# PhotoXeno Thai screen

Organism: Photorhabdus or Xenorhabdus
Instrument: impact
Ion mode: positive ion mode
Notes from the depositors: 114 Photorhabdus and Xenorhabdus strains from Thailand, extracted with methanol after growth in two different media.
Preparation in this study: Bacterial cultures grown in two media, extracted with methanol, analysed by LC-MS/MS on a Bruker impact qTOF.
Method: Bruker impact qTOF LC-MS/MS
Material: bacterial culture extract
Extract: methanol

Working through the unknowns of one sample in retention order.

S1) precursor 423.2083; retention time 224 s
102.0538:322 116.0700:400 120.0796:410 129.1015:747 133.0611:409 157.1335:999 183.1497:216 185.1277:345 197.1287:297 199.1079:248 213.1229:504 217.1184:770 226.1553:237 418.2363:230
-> Low-mass fragments fit 116.0700 C5H10NO2+, 102.0538 C4H8NO2+. Tentative formulas, best first: C21H31N2O7+ (score 0.25, explains 96%); C16H31N4O9+ (score 0.09, explains 96%).

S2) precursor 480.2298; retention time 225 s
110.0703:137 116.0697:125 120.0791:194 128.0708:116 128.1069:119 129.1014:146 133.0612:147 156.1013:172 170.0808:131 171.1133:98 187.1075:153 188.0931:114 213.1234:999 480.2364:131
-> Low-mass fragments fit 116.0697 C5H10NO2+.

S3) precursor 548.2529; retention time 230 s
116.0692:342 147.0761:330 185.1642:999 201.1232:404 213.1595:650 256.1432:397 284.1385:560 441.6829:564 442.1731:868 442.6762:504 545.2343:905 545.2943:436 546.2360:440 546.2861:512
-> Low-mass fragments fit 116.0692 C5H10NO2+.

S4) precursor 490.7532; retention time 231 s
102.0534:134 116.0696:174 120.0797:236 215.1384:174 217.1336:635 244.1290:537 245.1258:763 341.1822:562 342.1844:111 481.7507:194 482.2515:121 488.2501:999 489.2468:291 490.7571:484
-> Low-mass fragments fit 116.0696 C5H10NO2+, 102.0534 C4H8NO2+.

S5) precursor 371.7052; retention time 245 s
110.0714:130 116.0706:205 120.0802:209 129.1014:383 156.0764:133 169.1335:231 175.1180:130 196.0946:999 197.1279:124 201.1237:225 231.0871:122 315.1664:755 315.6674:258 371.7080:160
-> Low-mass fragments fit 116.0706 C5H10NO2+.

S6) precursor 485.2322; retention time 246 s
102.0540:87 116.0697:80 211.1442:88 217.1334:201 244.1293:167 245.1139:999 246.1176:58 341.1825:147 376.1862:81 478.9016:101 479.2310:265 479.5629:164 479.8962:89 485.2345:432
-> Low-mass fragments fit 116.0697 C5H10NO2+, 102.0540 C4H8NO2+.

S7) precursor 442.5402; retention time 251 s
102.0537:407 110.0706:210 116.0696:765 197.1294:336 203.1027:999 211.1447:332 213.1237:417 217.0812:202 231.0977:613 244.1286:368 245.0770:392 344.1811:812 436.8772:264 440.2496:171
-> Low-mass fragments fit 116.0696 C5H10NO2+, 102.0537 C4H8NO2+.

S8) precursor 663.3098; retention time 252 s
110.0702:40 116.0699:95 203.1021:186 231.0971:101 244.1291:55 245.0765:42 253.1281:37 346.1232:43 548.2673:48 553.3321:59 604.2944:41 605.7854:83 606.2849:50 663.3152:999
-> Low-mass fragments fit 116.0699 C5H10NO2+.
